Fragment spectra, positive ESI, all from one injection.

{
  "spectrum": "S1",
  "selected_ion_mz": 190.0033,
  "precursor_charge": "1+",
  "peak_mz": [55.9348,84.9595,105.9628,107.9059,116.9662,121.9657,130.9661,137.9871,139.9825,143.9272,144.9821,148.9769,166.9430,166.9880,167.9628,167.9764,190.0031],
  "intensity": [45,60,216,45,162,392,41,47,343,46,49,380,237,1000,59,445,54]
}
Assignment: Likely inorganic or metal-containing ion. Estimated probability 0.80. Eluted at 8.4 min.

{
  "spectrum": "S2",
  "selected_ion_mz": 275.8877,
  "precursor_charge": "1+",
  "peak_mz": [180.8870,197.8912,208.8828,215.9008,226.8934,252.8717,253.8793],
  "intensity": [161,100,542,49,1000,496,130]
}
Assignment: Likely inorganic or metal-containing ion. Estimated probability 0.80. Eluted at 8.8 min.

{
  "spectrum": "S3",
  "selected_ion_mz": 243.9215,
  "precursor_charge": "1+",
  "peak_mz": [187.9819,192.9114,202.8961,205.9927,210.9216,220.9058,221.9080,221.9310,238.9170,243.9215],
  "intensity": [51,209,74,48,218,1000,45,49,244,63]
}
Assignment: Likely inorganic or metal-containing ion. Estimated probability 0.80. Eluted at 8.9 min.

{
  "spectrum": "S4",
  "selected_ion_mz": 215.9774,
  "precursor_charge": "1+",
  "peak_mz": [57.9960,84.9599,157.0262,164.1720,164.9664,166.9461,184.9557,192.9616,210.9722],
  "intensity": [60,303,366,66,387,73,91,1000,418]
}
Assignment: Likely inorganic or metal-containing ion. Estimated probability 0.80. Eluted at 8.9 min.

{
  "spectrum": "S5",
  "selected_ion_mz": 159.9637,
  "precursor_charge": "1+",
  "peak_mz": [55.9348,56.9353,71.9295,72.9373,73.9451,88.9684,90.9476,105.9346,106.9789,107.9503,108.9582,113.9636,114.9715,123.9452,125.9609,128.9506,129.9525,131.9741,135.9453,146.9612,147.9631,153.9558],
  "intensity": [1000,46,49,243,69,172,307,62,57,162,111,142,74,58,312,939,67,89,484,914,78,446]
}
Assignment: Likely inorganic or metal-containing ion. Estimated probability 0.80. Eluted at 8.9 min.

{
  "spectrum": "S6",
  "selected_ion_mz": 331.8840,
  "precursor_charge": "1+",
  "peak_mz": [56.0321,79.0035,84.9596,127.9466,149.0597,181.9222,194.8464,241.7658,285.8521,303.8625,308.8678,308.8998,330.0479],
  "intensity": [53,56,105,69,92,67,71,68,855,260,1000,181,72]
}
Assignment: Likely inorganic or metal-containing ion. Estimated probability 0.80. Eluted at 9.1 min.

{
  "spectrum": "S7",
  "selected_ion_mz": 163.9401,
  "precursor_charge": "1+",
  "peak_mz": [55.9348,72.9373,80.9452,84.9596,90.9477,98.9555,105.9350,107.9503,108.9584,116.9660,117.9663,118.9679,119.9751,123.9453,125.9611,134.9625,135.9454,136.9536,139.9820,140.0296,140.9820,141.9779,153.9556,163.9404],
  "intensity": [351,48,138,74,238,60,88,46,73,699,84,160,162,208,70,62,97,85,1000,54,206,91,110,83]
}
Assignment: Likely inorganic or metal-containing ion. Estimated probability 0.80. Eluted at 9.2 min.

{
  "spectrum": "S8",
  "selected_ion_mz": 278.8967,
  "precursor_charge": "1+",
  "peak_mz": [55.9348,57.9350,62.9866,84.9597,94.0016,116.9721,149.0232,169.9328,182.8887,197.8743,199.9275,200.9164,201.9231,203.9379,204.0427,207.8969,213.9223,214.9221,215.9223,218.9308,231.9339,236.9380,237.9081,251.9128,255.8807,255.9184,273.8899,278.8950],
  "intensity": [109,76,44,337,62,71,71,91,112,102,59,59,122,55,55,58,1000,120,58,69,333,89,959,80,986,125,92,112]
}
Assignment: Likely inorganic or metal-containing ion. Estimated probability 0.80. Eluted at 9.3 min.

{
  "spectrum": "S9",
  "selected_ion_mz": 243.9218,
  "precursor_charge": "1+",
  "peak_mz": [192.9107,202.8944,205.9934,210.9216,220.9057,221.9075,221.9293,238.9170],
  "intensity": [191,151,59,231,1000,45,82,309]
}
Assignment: Likely inorganic or metal-containing ion. Estimated probability 0.80. Eluted at 9.4 min.

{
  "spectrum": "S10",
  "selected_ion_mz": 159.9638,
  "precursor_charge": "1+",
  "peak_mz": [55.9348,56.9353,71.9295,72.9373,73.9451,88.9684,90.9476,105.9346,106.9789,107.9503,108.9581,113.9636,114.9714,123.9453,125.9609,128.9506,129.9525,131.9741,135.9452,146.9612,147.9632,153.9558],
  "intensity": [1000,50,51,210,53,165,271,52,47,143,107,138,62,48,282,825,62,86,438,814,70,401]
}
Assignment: Likely inorganic or metal-containing ion. Estimated probability 0.80. Eluted at 9.5 min.

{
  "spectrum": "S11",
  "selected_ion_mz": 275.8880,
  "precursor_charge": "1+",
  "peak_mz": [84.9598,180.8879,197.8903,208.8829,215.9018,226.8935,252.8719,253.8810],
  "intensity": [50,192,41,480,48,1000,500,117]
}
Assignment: Likely inorganic or metal-containing ion. Estimated probability 0.80. Eluted at 9.6 min.

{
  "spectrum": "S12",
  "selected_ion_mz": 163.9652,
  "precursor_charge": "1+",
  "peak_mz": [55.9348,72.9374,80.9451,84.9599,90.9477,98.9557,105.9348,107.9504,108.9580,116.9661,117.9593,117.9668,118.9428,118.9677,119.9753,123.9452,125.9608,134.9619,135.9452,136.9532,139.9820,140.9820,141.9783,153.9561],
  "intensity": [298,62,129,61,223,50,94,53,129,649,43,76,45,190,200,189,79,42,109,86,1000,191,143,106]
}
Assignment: Likely inorganic or metal-containing ion. Estimated probability 0.65. Eluted at 9.7 min.

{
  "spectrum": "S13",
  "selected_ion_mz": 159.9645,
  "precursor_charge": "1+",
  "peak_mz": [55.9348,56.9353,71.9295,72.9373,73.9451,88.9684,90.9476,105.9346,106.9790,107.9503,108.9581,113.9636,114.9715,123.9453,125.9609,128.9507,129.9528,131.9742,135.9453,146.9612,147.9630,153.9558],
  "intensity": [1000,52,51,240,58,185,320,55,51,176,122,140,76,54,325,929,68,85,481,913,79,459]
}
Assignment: Likely inorganic or metal-containing ion. Estimated probability 0.80. Eluted at 9.8 min.

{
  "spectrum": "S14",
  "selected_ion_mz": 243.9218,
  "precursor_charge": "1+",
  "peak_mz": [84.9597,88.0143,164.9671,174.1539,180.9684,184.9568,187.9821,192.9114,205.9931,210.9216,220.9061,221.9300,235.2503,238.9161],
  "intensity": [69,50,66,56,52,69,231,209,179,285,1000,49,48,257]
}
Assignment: Likely inorganic or metal-containing ion. Estimated probability 0.80. Eluted at 9.9 min.

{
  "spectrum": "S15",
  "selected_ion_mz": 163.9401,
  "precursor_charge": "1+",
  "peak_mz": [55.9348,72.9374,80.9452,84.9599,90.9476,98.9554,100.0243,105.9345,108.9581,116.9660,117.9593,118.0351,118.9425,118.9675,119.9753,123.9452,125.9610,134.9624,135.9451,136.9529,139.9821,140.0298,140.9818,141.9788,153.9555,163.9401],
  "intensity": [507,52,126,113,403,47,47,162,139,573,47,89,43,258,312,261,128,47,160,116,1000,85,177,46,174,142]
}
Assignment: Likely inorganic or metal-containing ion. Estimated probability 0.80. Eluted at 9.9 min.

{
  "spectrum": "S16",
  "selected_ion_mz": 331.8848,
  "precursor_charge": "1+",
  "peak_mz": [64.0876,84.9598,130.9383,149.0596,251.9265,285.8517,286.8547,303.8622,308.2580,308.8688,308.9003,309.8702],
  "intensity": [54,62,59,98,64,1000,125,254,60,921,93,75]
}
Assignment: Likely inorganic or metal-containing ion. Estimated probability 0.80. Eluted at 9.9 min.

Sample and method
Acquired on: Q Exactive
Method: Luna 1.6 um C18 PS
Run type: blank
Title: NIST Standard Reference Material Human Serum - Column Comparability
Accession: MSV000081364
